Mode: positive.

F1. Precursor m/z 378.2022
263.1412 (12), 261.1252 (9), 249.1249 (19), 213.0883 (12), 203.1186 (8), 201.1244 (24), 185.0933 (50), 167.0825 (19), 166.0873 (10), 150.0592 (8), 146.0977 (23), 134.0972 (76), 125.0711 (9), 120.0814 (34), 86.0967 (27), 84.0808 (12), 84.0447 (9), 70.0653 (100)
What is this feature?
Likely formula C19H27N3O5 ([M+H]+, ion C19H28N3O5+). Elutes at 3.4 min.
Chance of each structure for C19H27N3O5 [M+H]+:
CNC(Cc1ccccc1)C(=O)NC(C(=O)N1CCCC1C(=O)O)C(C)O (in silico) 14%
none of these 86%
Peak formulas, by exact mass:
m/z 70.0653 C4H8N+
m/z 84.0447 C4H6NO+
m/z 84.0808 C5H10N+
m/z 86.0967 C5H12N+
m/z 120.0814 C8H10N+
m/z 125.0711 C6H9N2O+
m/z 134.0972 C9H12N+
m/z 249.1249 C16H15N3+•
m/z 263.1412 C17H17N3+•

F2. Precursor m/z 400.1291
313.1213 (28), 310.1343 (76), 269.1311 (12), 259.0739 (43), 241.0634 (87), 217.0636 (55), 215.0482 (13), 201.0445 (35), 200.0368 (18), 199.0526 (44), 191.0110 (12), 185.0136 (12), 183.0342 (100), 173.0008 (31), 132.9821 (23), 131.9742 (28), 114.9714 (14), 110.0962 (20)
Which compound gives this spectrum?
Fragments with one fitting formula: 110.0962 C7H12N+. Formula: undetermined. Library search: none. Elutes at 3.7 min.

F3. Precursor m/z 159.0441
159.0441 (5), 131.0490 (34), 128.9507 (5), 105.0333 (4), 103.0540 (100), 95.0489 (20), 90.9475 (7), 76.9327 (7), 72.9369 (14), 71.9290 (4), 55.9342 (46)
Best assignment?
Likely formula C10H6O2 ([M+H]+, ion C10H7O2+). Elutes at 3.6 min.
Chance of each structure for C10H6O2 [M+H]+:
1,2-Naphthoquinone, O=C1C=Cc2ccccc2C1=O 21%
1,4-Naphthoquinone, O=C1C=CC(=O)c2ccccc21 18%
azulene-1,8-dione, O=C1C=Cc2ccccc(=O)c21 8%
azulene-1,7-dione, O=C1C=Cc2cccc(=O)cc21 6%
azulene-1,5-dione, O=C1C=Cc2cc(=O)cccc21 5%
none of these 42%
Peak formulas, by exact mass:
m/z 103.0540 C8H7+ loss of C2O2
m/z 131.0490 C9H7O+ loss of CO
m/z 159.0441 C10H7O2+ (precursor)

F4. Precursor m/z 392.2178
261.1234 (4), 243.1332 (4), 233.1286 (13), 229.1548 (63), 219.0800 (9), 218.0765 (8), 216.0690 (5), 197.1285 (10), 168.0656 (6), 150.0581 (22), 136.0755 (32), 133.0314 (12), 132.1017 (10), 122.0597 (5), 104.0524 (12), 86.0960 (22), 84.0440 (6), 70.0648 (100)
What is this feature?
[M+H]+ of C20H29N3O5; a weak lead is Tyr-Pro-Ile, CCC(C)C(NC(=O)C1CCCN1C(=O)C(N)Cc1ccc(O)cc1)C(=O)O or something close to it. Elutes at 3.7 min.
Chance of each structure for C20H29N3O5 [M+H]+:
Tyr-Pro-Ile, CCC(C)C(NC(=O)C1CCCN1C(=O)C(N)Cc1ccc(O)cc1)C(=O)O 18%
Tyr-Pro-Leu, CC(C)CC(NC(=O)C1CCCN1C(=O)C(N)Cc1ccc(O)cc1)C(=O)O 18%
none of these 64%
Peak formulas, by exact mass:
m/z 70.0648 C4H8N+
m/z 84.0440 C4H6NO+
m/z 86.0960 C5H12N+
m/z 122.0597 C7H8NO+
m/z 132.1017 C6H14NO2+
m/z 136.0755 C8H10NO+
m/z 168.0656 C8H10NO3+
m/z 197.1285 C10H17N2O2+
m/z 218.0765 C7H12N3O5+
m/z 229.1548 C11H21N2O3+
m/z 233.1286 C13H17N2O2+
m/z 261.1234 C14H17N2O3+

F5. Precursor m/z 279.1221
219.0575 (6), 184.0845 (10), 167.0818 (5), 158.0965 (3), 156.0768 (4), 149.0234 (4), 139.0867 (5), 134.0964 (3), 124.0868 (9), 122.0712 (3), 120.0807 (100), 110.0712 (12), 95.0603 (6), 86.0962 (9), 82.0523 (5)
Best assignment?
Fragments with one fitting formula: 139.0867 C7H11N2O+, 124.0868 C6H10N3+, 120.0807 C8H10N+, 110.0712 C5H8N3+, 95.0603 C5H7N2+, 86.0962 C5H12N+. Formula: undetermined. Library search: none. Elutes at 3.6 min.

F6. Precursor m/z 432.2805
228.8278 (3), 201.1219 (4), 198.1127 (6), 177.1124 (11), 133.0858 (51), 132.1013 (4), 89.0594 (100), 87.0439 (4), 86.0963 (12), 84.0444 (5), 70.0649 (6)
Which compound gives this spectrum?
[M+NH4]+ of C18H38O10, probably Nonaethylene glycol, OCCOCCOCCOCCOCCOCCOCCOCCOCCO. Elutes at 3.5 min.
Chance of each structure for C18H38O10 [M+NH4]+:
Nonaethylene glycol, OCCOCCOCCOCCOCCOCCOCCOCCOCCO 84%
none of these 16%
Peak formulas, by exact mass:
m/z 87.0439 C4H7O2+
m/z 89.0594 C4H9O2+
m/z 133.0858 C6H13O3+
m/z 177.1124 C8H17O4+
m/z 198.1127 C10H16NO3+

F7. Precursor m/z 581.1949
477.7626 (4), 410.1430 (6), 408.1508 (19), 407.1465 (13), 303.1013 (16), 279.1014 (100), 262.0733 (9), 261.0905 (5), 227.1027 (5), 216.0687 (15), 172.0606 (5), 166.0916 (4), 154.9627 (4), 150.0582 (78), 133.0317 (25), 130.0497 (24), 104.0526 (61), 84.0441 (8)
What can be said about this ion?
Fragments with one fitting formula: 130.0497 C5H8NO3+, 84.0441 C4H6NO+. Formula candidates: C30H33N2O8S+, score 0.18. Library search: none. Elutes at 3.7 min.

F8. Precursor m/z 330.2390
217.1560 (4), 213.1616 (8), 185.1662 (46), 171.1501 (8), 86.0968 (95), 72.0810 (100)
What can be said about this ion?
Likely formula C16H31N3O4 ([M+H]+, ion C16H32N3O4+). Elutes at 3.6 min.
Chance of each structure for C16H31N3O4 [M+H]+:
Leu-Val-Val, CC(C)CC(N)C(=O)NC(C(=O)NC(C(=O)O)C(C)C)C(C)C 11%
Ile-Val-Val, CCC(C)C(N)C(=O)NC(C(=O)NC(C(=O)O)C(C)C)C(C)C 5%
Val-Ile-Val, CCC(C)C(NC(=O)C(N)C(C)C)C(=O)NC(C(=O)O)C(C)C 5%
Val-Leu-Val, CC(C)CC(NC(=O)C(N)C(C)C)C(=O)NC(C(=O)O)C(C)C 3%
none of these 76%
Peak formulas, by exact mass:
m/z 72.0810 C4H10N+
m/z 86.0968 C5H12N+

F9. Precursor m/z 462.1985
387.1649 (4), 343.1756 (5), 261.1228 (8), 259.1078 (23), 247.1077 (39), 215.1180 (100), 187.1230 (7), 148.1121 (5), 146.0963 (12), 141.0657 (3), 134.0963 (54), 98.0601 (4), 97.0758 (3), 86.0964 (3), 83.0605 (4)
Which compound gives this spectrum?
Fragments with one fitting formula: 146.0963 C10H12N+, 134.0963 C9H12N+. Formula: undetermined. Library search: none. Elutes at 3.5 min.

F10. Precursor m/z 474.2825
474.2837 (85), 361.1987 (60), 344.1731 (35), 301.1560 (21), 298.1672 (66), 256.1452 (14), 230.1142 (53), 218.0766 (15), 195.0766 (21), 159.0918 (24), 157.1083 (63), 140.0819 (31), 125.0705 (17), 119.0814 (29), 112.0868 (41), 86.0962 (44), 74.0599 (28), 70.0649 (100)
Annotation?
[M+H]+ of C23H35N7O4; a weak lead is CCC(C)C(NC(=O)C(Cc1c[nH]c2ccccc12)NC(=O)C(N)CCCN=C(N)N)C(=O)O or something close to it. Elutes at 3.7 min.
Peak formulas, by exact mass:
m/z 70.0649 C4H8N+
m/z 74.0599 C3H8NO+
m/z 86.0962 C5H12N+
m/z 112.0868 C5H10N3+
m/z 119.0814 C4H11N2O2+
m/z 125.0705 C6H9N2O+
m/z 140.0819 C6H10N3O+
m/z 157.1083 C6H13N4O+
m/z 159.0918 C10H11N2+
m/z 195.0766 C9H11N2O3+
m/z 256.1452 C17H20O2+•
m/z 298.1672 C18H22N2O2+•
m/z 301.1560 C20H19N3+•
m/z 361.1987 C17H25N6O3+
m/z 474.2837 C23H36N7O4+ (precursor)

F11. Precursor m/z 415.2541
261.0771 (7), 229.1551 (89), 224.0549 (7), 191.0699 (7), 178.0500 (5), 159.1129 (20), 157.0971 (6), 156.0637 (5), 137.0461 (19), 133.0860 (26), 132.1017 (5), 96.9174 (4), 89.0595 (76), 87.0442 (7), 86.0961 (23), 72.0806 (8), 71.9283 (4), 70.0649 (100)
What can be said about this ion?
Fragments with one fitting formula: 159.1129 C7H15N2O2+, 157.0971 C7H13N2O2+, 133.0860 C6H13O3+, 89.0595 C4H9O2+, 87.0442 C4H7O2+, 86.0961 C5H12N+, 72.0806 C4H10N+, 70.0649 C4H8N+. Formula: undetermined. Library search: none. Elutes at 3.5 min.

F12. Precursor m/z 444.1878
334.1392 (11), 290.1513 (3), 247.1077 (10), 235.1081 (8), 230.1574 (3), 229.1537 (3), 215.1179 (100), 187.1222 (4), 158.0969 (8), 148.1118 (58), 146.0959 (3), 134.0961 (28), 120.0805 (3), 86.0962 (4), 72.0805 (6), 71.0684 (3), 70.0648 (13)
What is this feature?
Fragments with one fitting formula: 148.1118 C10H14N+, 134.0961 C9H12N+, 72.0805 C4H10N+, 70.0648 C4H8N+. Formula: undetermined. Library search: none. Elutes at 3.5 min.

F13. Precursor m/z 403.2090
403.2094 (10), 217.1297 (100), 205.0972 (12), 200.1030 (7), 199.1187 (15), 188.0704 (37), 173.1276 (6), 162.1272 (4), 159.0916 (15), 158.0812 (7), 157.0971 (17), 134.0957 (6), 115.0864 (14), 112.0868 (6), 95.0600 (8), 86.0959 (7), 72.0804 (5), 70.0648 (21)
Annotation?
Fragments with one fitting formula: 159.0916 C10H11N2+, 158.0812 C7H12NO3+, 157.0971 C7H13N2O2+, 134.0957 C9H12N+, 115.0864 C5H11N2O+, 112.0868 C5H10N3+, 95.0600 C5H7N2+, 86.0959 C5H12N+, 70.0648 C4H8N+. Formula candidates: C19H27N6O4+, score 0.29. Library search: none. Elutes at 3.5 min.

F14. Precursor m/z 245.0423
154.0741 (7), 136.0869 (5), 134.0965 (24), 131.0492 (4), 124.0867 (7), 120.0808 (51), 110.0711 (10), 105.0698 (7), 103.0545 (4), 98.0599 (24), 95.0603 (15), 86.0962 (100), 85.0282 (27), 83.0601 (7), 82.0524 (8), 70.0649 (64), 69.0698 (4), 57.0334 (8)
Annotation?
Fragments with one fitting formula: 124.0867 C6H10N3+, 110.0711 C5H8N3+, 105.0698 C8H9+, 98.0599 C5H8NO+, 95.0603 C5H7N2+, 85.0282 C4H5O2+, 83.0601 C4H7N2+, 70.0649 C4H8N+, 57.0334 C3H5O+. Formula: undetermined. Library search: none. Elutes at 3.6 min.

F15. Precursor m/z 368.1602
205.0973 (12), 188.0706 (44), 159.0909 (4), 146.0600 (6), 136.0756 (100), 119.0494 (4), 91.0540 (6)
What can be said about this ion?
Likely YW dipeptide, NC(Cc1ccc(O)cc1)C(=O)NC(Cc1c[nH]c2ccccc12)C(=O)O or a close isomer (C20H21N3O4, [M+H]+). Elutes at 3.7 min.
Chance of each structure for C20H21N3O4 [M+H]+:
YW dipeptide, NC(Cc1ccc(O)cc1)C(=O)NC(Cc1c[nH]c2ccccc12)C(=O)O 75%
none of these 25%
Peak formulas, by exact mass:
m/z 91.0540 C7H7+
m/z 136.0756 C8H10NO+
m/z 146.0600 C9H8NO+
m/z 188.0706 C11H10NO2+
m/z 205.0973 C11H13N2O2+

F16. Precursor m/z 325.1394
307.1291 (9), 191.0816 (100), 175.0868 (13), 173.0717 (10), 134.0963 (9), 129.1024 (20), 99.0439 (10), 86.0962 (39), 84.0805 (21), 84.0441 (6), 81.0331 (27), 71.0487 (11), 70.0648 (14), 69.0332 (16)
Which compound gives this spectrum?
[M+H]+ of C15H20N2O6, probably Quinoxalinedione + 2Methyl +, Cc1cc2[nH]c(=O)c(=O)n(CC(O)C(O)C(O)CO)c2cc1C. Elutes at 3.4 min.
Chance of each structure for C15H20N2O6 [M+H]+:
Quinoxalinedione + 2Methyl +, Cc1cc2[nH]c(=O)c(=O)n(CC(O)C(O)C(O)CO)c2cc1C 74%
none of these 26%
Peak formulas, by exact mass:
m/z 69.0332 C4H5O+
m/z 70.0648 C4H8N+
m/z 71.0487 C4H7O+
m/z 81.0331 C5H5O+
m/z 84.0441 C4H6NO+
m/z 84.0805 C5H10N+
m/z 86.0962 C5H12N+
m/z 99.0439 C5H7O2+
m/z 129.1024 C6H13N2O+
m/z 134.0963 C9H12N+
m/z 175.0868 C10H11N2O+
m/z 191.0816 C10H11N2O2+
m/z 307.1291 C15H19N2O5+ loss of H2O

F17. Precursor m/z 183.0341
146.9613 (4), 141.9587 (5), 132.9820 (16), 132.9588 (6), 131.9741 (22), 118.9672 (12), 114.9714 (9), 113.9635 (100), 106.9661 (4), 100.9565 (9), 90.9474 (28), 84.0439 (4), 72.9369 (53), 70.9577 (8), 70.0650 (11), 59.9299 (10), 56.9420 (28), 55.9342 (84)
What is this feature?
Likely inorganic or metal-containing ion. Elutes at 3.7 min.

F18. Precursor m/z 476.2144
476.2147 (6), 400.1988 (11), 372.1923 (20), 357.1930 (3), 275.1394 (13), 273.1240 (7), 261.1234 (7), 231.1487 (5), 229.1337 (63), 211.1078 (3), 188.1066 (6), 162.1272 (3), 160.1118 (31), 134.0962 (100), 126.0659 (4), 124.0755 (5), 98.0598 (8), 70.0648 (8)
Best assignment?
Fragments with one fitting formula: 160.1118 C11H14N+, 134.0962 C9H12N+, 98.0598 C5H8NO+, 70.0648 C4H8N+. Formula: undetermined. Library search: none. Elutes at 3.6 min.

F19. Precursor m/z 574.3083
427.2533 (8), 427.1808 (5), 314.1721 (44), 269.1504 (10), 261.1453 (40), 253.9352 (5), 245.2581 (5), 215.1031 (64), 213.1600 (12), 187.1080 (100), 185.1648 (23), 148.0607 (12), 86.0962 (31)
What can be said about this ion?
Best ion formula, uncertain: C25H44N5O10+. Elutes at 3.5 min.
Chance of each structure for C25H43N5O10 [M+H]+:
CCC(NC(=O)C(NC(=O)C(N)C(C)C)C(C)CC)C(=O)NC(CCC(=O)O)C(=O)NC(CCC(=O)O)C(=O)O (in silico) 7%
CC(C)CC(N)C(=O)NC(C(=O)NC(CC(=O)O)C(=O)NC(C(=O)NC(CCC(=O)O)C(=O)O)C(C)C)C(C)C (in silico) 3%
none of these 90%
Peak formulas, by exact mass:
m/z 86.0962 C5H12N+
m/z 185.1648 C10H21N2O+
m/z 187.1080 C8H15N2O3+
m/z 213.1600 C11H21N2O2+
m/z 215.1031 C9H15N2O4+
m/z 245.2581 C14H33N2O+
m/z 427.1808 C18H27N4O8+

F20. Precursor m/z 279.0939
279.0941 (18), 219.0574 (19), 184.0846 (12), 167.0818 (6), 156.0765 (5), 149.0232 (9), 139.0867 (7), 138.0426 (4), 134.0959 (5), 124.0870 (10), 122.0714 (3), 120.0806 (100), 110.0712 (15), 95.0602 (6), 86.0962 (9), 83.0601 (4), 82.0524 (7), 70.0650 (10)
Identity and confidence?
Fragments with one fitting formula: 167.0818 C8H11N2O2+, 139.0867 C7H11N2O+, 120.0806 C8H10N+, 95.0602 C5H7N2+, 86.0962 C5H12N+, 70.0650 C4H8N+. Formula candidates: C8H15N4O7+, score 0.15. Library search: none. Elutes at 3.6 min.

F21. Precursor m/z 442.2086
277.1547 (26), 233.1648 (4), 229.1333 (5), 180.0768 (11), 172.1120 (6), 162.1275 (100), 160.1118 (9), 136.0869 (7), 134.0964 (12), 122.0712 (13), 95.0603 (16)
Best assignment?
Formula candidates: C22H28N5O5+, score 0.54. If right, neutral C22H27N5O5, [M+H]+. If C22H28N5O5+: fragments: 277.1547 C15H21N2O3+, 229.1333 C14H17N2O+, 180.0768 C8H10N3O2+, 172.1120 C12H14N+, 162.1275 C11H16N+, 160.1118 C11H14N+, 136.0869 C7H10N3+, 134.0964 C9H12N+, 122.0712 C6H8N3+, 95.0603 C5H7N2+. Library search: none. Elutes at 3.4 min.

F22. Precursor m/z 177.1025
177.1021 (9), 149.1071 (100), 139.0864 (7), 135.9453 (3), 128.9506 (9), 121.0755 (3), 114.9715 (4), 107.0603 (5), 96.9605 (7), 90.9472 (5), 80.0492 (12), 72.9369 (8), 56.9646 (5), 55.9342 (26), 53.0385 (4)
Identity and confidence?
Best ion formula, uncertain: C10H13N2O+. Elutes at 3.6 min.
Peak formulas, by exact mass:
m/z 80.0492 C5H6N+ loss of C5H7NO
m/z 107.0603 C6H7N2+ loss of C4H6O
m/z 139.0864 C7H11N2O+ loss of C3H2
m/z 149.1071 C9H13N2+ loss of CO
m/z 177.1021 C10H13N2O+ (precursor)

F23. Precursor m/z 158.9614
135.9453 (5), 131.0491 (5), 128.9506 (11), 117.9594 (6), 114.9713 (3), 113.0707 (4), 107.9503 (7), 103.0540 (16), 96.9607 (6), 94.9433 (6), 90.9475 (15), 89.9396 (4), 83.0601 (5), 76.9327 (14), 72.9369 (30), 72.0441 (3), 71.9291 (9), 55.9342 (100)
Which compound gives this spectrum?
Likely inorganic or metal-containing ion. Elutes at 3.6 min.

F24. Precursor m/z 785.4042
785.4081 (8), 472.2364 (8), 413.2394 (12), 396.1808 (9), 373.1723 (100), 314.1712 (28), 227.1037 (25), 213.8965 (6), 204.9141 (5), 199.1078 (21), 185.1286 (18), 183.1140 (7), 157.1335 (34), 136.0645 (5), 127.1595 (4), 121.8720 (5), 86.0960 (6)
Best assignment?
Fragments with one fitting formula: 157.1335 C8H17N2O+, 86.0960 C5H12N+. Formula: undetermined. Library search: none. Elutes at 3.5 min.

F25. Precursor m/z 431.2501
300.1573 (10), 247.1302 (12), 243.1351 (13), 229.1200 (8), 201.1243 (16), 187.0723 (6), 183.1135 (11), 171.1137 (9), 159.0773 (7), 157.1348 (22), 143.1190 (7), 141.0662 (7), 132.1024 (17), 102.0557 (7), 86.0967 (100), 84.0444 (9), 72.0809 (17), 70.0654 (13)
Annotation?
Likely formula C19H34N4O7 ([M+H]+, ion C19H35N4O7+). Class: Polypeptides. A better scan would help confirm this. Elutes at 3.5 min.
Peak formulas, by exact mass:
m/z 70.0654 C4H8N+
m/z 72.0809 C4H10N+
m/z 84.0444 C4H6NO+
m/z 86.0967 C5H12N+
m/z 102.0557 C4H8NO2+
m/z 132.1024 C6H14NO2+
m/z 141.0662 C6H9N2O2+
m/z 183.1135 C9H15N2O2+

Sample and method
Organism: Amycolatopsis japonicum
Acquired on: Orbitrap ID-X
Preparation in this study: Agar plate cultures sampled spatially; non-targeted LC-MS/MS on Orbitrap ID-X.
Study design: Spatial metabolomics of Amycolatopsis japonicum on agar plates interacting with different soil bacterial strains. The design compares a strain with a deletion of the EDDS biosynthesis gene with a strain of Sp44 as interaction partners, sampled at several positions on the plate.
Sample: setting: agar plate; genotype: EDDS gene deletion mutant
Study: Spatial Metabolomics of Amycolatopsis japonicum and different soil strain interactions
